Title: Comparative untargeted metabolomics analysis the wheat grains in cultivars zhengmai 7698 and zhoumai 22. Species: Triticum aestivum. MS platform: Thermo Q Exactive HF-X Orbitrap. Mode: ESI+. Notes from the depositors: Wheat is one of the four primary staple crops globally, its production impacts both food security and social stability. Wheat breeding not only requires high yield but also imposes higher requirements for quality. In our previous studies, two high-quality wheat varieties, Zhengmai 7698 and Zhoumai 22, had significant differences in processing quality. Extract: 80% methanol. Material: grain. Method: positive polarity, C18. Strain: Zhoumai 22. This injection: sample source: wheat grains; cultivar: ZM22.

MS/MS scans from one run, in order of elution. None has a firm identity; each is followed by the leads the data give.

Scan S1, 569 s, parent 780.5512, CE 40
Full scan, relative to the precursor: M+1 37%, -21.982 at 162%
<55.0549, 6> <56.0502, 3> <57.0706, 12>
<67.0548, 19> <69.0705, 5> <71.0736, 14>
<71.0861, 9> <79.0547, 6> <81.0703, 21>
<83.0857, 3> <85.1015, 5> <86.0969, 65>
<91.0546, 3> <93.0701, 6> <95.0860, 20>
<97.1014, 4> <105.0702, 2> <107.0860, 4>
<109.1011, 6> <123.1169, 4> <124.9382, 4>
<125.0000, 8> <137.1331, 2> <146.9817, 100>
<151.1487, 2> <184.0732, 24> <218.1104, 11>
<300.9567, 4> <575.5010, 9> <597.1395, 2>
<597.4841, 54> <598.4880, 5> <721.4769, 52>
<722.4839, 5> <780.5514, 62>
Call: Likely formula C42H80NO8P ([M+Na]+, ion C42H80NNaO8P+). Class: Glycerophospholipids.
Peaks: 55.0549 C4H7+ | 57.0706 C4H9+ | 67.0548 C5H7+ | 69.0705 C5H9+ | 71.0861 C5H11+ | 79.0547 C6H7+ | 81.0703 C6H9+ | 85.1015 C6H13+ | 86.0969 C5H12N+ | 93.0701 C7H9+ | 95.0860 C7H11+ | 107.0860 C8H11+ | 109.1011 C8H13+ | 123.1169 C9H15+ | 146.9817 C2H5NaO4P+ | 575.5010 C35H68NaO4+ | 721.4769 C39H71NaO8P+ | 780.5514 C42H80NNaO8P+ (precursor)

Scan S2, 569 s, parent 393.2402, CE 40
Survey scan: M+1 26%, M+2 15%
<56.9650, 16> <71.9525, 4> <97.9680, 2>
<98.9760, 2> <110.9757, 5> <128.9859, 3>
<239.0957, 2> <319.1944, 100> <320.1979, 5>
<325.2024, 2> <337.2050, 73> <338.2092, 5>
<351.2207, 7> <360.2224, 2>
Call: Composition C21H38KO4+; not identified further. Another ion of the same compound would help confirm this. Some main peaks are unassigned, so the spectrum may be mixed.

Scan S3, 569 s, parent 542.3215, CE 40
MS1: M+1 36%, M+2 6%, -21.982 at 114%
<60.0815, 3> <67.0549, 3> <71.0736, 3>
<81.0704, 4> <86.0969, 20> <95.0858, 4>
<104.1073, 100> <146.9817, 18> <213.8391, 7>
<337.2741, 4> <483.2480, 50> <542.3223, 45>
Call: Likely formula C26H50NO7P ([M+Na]+, ion C26H50NNaO7P+). Class: Glycerophospholipids.
Peaks: 81.0704 C6H9+ | 86.0969 C5H12N+ | 104.1073 C5H14NO+ | 146.9817 C2H5NaO4P+ | 337.2741 C21H37O3+ | 483.2480 C23H41NaO7P+ | 542.3223 C26H50NNaO7P+ (precursor)

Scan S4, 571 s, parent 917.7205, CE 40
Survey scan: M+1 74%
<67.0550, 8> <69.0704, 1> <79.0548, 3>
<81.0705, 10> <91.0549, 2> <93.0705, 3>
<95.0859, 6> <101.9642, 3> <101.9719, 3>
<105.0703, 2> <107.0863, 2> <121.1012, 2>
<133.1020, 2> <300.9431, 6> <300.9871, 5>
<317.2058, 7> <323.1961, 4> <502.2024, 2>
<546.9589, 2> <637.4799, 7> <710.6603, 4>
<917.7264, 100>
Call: Best ion formula, uncertain: C57H98NaO7+.
Peaks: 67.0550 C5H7+ | 69.0704 C5H9+ | 79.0548 C6H7+ | 81.0705 C6H9+ | 91.0549 C7H7+ | 93.0705 C7H9+ | 95.0859 C7H11+ | 105.0703 C8H9+ | 107.0863 C8H11+ | 121.1012 C9H13+ | 133.1020 C10H13+ | 637.4799 C39H66NaO5+ | 710.6603 C48H86O3+• | 917.7264 C57H98NaO7+ (precursor)

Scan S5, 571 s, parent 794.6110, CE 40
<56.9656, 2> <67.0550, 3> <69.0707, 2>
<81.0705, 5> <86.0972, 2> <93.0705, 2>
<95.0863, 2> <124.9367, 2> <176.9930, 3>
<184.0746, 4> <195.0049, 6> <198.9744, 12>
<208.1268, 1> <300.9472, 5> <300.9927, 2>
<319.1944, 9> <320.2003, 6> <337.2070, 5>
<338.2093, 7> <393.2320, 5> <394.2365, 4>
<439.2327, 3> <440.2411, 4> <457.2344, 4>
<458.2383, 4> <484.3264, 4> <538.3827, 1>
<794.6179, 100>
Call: Fragments with one fitting formula: 95.0863 C7H11+, 93.0705 C7H9+, 86.0972 C5H12N+, 81.0705 C6H9+, 67.0550 C5H7+. No confident formula. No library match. The spectrum may be mixed.

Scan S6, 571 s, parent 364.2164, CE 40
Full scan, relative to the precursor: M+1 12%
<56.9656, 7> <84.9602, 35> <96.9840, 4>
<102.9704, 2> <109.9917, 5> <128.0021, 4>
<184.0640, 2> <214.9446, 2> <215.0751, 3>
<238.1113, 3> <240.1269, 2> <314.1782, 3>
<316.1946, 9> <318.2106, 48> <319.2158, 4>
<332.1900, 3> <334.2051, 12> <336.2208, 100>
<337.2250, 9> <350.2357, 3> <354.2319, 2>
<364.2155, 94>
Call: Probably not a sample metabolite as such: calcium adduct ion, CaC16H37N2O2Cl+.

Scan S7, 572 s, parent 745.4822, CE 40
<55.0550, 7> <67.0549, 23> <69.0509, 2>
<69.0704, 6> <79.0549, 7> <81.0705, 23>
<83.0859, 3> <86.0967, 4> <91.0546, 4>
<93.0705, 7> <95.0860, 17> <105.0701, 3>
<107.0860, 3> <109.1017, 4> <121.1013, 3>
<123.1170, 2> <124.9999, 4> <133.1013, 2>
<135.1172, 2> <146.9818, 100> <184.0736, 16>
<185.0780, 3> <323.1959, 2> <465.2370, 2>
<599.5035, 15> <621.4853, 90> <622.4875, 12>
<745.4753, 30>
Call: Fragments with one fitting formula: 95.0860 C7H11+, 93.0705 C7H9+, 81.0705 C6H9+, 79.0549 C6H7+, 69.0704 C5H9+, 67.0549 C5H7+, 55.0550 C4H7+. No confident formula. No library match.

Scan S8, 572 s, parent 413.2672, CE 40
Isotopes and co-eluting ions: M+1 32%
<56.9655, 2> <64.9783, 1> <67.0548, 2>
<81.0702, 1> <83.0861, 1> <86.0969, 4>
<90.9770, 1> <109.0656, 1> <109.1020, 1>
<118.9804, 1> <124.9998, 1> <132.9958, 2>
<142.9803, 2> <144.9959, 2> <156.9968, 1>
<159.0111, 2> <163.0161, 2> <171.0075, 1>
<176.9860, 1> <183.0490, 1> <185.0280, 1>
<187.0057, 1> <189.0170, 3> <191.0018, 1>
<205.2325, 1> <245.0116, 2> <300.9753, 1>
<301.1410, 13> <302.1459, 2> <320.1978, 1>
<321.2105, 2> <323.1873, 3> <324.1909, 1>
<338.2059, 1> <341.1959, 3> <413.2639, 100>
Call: Fragments with one fitting formula: 109.1020 C8H13+, 109.0656 C7H9O+, 86.0969 C5H12N+, 83.0861 C6H11+, 81.0702 C6H9+, 67.0548 C5H7+. No confident formula. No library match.

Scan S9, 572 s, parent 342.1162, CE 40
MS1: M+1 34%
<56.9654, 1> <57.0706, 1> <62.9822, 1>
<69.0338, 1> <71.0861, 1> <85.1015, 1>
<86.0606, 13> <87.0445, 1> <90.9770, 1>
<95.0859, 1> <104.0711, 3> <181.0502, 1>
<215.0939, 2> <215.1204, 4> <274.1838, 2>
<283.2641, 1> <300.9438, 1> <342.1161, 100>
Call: Fragments with one fitting formula: 104.0711 C4H10NO2+, 87.0445 C4H7O2+, 86.0606 C4H8NO+, 71.0861 C5H11+, 57.0706 C4H9+. No confident formula. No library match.

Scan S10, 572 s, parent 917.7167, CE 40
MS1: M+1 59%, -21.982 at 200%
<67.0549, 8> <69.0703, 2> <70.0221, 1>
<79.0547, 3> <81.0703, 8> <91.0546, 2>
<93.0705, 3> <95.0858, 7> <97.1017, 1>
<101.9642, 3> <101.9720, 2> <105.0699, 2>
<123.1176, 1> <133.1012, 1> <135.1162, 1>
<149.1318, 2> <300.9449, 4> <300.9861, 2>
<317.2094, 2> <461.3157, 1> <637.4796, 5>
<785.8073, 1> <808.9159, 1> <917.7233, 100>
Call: Best ion formula, uncertain: C57H98NaO7+.
Peaks: 67.0549 C5H7+ | 69.0703 C5H9+ | 79.0547 C6H7+ | 81.0703 C6H9+ | 91.0546 C7H7+ | 93.0705 C7H9+ | 95.0858 C7H11+ | 97.1017 C7H13+ | 105.0699 C8H9+ | 123.1176 C9H15+ | 133.1012 C10H13+ | 135.1162 C10H15+ | 317.2094 C18H30NaO3+ | 637.4796 C39H66NaO5+ | 917.7233 C57H98NaO7+ (precursor)

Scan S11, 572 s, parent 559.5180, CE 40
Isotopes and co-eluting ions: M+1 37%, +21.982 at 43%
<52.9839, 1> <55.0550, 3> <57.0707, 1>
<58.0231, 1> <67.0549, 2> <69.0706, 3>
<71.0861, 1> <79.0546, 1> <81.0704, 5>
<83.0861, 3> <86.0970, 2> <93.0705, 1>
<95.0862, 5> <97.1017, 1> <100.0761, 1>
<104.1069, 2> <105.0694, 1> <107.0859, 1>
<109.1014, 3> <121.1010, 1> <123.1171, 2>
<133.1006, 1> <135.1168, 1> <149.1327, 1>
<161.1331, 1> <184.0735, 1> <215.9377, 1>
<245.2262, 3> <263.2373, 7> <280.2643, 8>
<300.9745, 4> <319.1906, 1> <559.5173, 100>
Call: Possibly a dimer of the ion at 280.2643. Fragments with one fitting formula: 161.1331 C12H17+, 149.1327 C11H17+, 135.1168 C10H15+, 123.1171 C9H15+, 121.1010 C9H13+, 109.1014 C8H13+, 107.0859 C8H11+, 104.1069 C5H14NO+, 100.0761 C5H10NO+, 97.1017 C7H13+, 95.0862 C7H11+, 93.0705 C7H9+, 86.0970 C5H12N+, 83.0861 C6H11+, 81.0704 C6H9+, 79.0546 C6H7+, 71.0861 C5H11+, 69.0706 C5H9+, 67.0549 C5H7+, 55.0550 C4H7+. Ranked ion formulas (unconfirmed): C36H67N2O2+, score 0.29. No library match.

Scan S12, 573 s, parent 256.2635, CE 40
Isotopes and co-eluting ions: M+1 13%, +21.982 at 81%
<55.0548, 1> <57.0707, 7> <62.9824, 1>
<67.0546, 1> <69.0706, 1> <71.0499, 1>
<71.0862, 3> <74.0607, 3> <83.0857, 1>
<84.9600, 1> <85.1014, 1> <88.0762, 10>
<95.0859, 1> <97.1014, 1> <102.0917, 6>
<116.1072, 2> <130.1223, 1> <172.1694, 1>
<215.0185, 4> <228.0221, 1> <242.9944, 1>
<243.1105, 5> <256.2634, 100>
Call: [M+H]+ of C16H33NO; probably Palmitamide, CCCCCCCCCCCCCCCC(N)=O or a near isomer. Class: Fatty Acyls.
Structure candidates for C16H33NO [M+H]+, most likely first: Palmitamide, CCCCCCCCCCCCCCCC(N)=O: 85% | something else: 15%
Peaks: 55.0548 C4H7+ | 57.0707 C4H9+ | 67.0546 C5H7+ | 69.0706 C5H9+ | 71.0499 C4H7O+ | 71.0862 C5H11+ | 74.0607 C3H8NO+ | 83.0857 C6H11+ | 85.1014 C6H13+ | 88.0762 C4H10NO+ | 95.0859 C7H11+ | 97.1014 C7H13+ | 102.0917 C5H12NO+ | 116.1072 C6H14NO+ | 130.1223 C7H16NO+ | 172.1694 C10H22NO+ | 256.2634 C16H34NO+ (precursor)

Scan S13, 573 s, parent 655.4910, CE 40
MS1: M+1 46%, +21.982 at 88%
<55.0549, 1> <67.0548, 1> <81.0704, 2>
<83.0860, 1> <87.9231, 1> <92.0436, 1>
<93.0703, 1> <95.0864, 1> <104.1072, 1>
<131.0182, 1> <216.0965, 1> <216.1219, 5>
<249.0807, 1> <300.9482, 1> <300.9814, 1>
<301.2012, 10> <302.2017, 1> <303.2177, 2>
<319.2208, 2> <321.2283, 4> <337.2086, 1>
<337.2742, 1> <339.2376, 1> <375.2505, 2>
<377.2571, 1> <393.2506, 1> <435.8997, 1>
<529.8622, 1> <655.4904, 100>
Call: Best ion formula, uncertain: C39H68NaO6+.
Peaks: 55.0549 C4H7+ | 67.0548 C5H7+ | 81.0704 C6H9+ | 83.0860 C6H11+ | 93.0703 C7H9+ | 95.0864 C7H11+ | 301.2012 C16H29O5+ | 303.2177 C16H31O5+ | 321.2283 C16H33O6+ | 337.2742 C21H37O3+ | 375.2505 C21H36NaO4+ | 655.4904 C39H68NaO6+ (precursor)

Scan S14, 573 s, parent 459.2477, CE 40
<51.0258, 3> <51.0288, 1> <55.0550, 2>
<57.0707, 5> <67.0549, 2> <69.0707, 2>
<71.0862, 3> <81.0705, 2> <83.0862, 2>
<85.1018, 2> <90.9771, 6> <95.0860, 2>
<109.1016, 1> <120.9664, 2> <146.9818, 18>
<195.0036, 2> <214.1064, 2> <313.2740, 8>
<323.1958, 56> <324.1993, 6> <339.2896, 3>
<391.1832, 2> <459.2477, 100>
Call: Composition C21H41NaO7P+; not identified further. Possibly formed in the source. The spectrum may be mixed.

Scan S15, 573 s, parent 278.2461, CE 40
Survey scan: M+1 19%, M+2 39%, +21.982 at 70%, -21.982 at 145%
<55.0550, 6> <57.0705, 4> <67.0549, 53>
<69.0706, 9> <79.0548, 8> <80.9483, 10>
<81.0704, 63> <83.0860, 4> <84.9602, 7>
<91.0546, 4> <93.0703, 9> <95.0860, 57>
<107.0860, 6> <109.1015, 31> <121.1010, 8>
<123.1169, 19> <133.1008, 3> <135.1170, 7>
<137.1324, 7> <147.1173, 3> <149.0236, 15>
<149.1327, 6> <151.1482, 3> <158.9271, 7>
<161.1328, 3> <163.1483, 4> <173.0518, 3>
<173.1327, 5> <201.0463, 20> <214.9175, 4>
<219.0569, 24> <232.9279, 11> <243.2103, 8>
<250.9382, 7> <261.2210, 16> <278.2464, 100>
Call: [M+Na]+ of C16H33NO; probably Palmitamide, CCCCCCCCCCCCCCCC(N)=O or a near isomer. Class: Fatty Acyls. Another ion of the same compound would help confirm this.
Peaks: 55.0550 C4H7+ | 57.0705 C4H9+ | 67.0549 C5H7+ | 69.0706 C5H9+ | 79.0548 C6H7+ | 81.0704 C6H9+ | 83.0860 C6H11+ | 93.0703 C7H9+ | 95.0860 C7H11+ | 107.0860 C8H11+ | 109.1015 C8H13+ | 121.1010 C9H13+ | 123.1169 C9H15+ | 135.1170 C10H15+ | 137.1324 C10H17+ | 149.1327 C11H17+ | 151.1482 C11H19+ | 278.2464 C16H33NNaO+ (precursor)
